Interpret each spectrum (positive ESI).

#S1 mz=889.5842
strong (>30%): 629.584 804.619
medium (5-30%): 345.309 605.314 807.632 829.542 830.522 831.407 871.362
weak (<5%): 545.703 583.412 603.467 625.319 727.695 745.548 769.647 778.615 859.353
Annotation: Tentatively the lipid PI 38:3 (C47H85O13P, [M+H]+). This scan alone may not settle the call. Elutes at 1089 s.

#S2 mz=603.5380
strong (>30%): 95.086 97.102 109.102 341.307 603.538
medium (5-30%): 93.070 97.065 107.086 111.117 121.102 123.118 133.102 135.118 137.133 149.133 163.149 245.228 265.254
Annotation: Peaks explained: 341.307 C21H41O3+, 123.118 C9H15+, 121.102 C9H13+, 109.102 C8H13+, 97.102 C7H13+, 95.086 C7H11+. Ion C39H71O4+, likely [M+H-H2O]+ of C39H72O5; structure open. Class: Glycerolipids. Elutes at 1092 s.

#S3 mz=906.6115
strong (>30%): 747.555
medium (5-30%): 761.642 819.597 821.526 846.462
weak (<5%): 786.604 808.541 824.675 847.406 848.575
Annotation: Best ion formula, uncertain: C47H89NO13P+. This scan alone may not settle the call. Elutes at 1094 s.

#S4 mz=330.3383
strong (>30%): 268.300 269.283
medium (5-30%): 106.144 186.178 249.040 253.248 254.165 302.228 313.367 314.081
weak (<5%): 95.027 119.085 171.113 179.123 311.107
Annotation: Best ion formula, uncertain: C20H44NO2+. Elutes at 1096 s.

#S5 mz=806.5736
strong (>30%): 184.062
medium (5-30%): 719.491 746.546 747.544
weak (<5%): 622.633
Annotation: Ion C46H81NO8P+, likely [M+H]+ of C46H80NO8P; structure open. This scan alone may not settle the call. Elutes at 1097 s.

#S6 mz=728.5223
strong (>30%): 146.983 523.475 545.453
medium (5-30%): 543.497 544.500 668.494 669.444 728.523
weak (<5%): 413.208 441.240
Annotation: Assigned ions: 523.475 C33H63O4+, 146.983 C2H5NaO4P+. Ion C38H76NNaO8P+, likely [M+Na]+ of C38H76NO8P; structure open. Elutes at 1111 s.

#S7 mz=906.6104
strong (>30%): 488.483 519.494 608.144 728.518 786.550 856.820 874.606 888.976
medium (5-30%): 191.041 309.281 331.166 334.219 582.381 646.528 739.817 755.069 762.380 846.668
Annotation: Peaks explained: 786.550 C46H77NO7P+, 646.528 C36H72NO8+, 582.381 C28H57NO9P+, 519.494 C31H68O3P+, 334.219 C23H28NO+, 309.281 C20H37O2+. Best ion formula, uncertain: C47H89NO13P+. Elutes at 1117 s.

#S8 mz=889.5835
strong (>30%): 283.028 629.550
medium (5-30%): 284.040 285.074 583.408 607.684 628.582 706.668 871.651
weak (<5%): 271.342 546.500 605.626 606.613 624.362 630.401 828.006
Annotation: Best ion formula, uncertain: C47H86O13P+. Elutes at 1118 s.

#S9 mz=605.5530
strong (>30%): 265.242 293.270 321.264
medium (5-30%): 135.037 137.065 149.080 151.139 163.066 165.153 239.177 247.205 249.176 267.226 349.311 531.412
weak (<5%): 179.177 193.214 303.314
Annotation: Best ion formula, uncertain: C39H73O4+. This scan alone may not settle the call. Some main peaks are unassigned, so the spectrum may be mixed. Elutes at 1121 s.

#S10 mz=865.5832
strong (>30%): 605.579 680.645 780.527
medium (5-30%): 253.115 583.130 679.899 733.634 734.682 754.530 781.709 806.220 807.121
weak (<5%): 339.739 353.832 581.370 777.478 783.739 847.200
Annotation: Best ion formula, uncertain: C45H86O13P+. Another ion of the same compound would help confirm this. Some main peaks are unassigned, so the spectrum may be mixed. Elutes at 1128 s.

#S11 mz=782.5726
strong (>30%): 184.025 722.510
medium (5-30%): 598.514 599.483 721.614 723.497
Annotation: Assigned ions: 599.483 C35H68O5P+, 184.025 C7H6NO5+. Likely the lipid PC 36:4 (C44H80NO8P, [M+H]+). Elutes at 1132 s.

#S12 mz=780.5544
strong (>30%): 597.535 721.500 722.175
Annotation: Ion formula C42H80NNaO8P+; adduct and structure open. This scan alone may not settle the call. Elutes at 1133 s.

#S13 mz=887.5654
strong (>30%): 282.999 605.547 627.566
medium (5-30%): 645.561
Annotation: Ion C45H85NaO13P+, likely [M+Na]+ of C45H85O13P; structure open. This scan alone may not settle the call. Elutes at 1138 s.

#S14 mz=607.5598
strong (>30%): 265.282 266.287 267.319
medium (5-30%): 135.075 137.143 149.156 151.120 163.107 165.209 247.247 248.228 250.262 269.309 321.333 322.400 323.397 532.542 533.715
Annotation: Best ion formula, uncertain: C39H73O4+. What was isolated is the M+2 isotope of that ion. Elutes at 1138 s.

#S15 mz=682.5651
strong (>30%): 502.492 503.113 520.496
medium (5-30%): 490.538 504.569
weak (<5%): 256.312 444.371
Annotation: Ion formula C40H76NO7+; adduct and structure open. This scan alone may not settle the call. Elutes at 1152 s.

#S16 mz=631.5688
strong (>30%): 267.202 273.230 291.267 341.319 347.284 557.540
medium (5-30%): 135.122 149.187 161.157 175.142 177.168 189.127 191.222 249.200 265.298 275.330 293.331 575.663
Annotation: Best ion formula, uncertain: C41H75O4+. Some main peaks are unassigned, so the spectrum may be mixed. Elutes at 1156 s.

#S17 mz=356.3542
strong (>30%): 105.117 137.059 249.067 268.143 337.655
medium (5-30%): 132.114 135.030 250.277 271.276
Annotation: Ion formula C22H46NO2+; adduct and structure open. Some main peaks are unassigned, so the spectrum may be mixed. Elutes at 1169 s.

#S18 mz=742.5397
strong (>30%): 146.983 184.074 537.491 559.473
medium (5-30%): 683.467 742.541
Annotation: Assigned ions: 559.473 C34H64NaO4+, 537.491 C34H65O4+, 146.983 C2H5NaO4P+. Best ion formula, uncertain: C39H78NNaO8P+. Elutes at 1169 s.

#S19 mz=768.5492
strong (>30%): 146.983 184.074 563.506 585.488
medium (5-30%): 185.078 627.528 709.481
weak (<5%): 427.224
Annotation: Best ion formula, uncertain: C43H77NO8P+. What was isolated is the M+2 isotope of that ion. Elutes at 1172 s.

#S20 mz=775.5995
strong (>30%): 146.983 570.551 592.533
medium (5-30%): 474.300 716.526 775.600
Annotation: Best ion formula, uncertain: C42H84N2O8P+. This scan alone may not settle the call. Elutes at 1176 s.

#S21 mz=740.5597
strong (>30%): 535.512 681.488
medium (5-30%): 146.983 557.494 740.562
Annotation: Fragment formulas: 681.488 C37H71NaO7P+, 535.512 C35H67O3+, 146.983 C2H5NaO4P+. Tentatively the lipid PC O-32:1 (C40H80NO7P, [M+Na]+). Elutes at 1197 s.

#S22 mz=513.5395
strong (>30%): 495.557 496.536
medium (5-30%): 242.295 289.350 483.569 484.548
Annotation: Likely inorganic or metal-containing ion. Elutes at 1199 s.

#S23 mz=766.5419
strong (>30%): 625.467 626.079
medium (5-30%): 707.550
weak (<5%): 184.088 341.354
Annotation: Best ion formula, uncertain: C43H77NO8P+. Some main peaks are unassigned, so the spectrum may be mixed. Elutes at 1203 s.

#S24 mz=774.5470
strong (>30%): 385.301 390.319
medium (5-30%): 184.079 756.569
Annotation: Best ion formula, uncertain: C45H77NO7P+. Elutes at 1203 s.

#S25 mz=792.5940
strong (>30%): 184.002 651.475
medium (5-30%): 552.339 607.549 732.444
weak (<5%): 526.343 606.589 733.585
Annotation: Assigned ions: 607.549 C42H71O2+, 184.002 C3H7NO6P+. Likely the lipid PC 38:4 (C46H84NO8P, [M+H-H2O]+). Elutes at 1206 s.

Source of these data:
Sample origin: Homo sapiens
Acquired on: LTQ Orbitrap Velos
Sample: strain: HEK293T; material: cells; time: 48 h
Study: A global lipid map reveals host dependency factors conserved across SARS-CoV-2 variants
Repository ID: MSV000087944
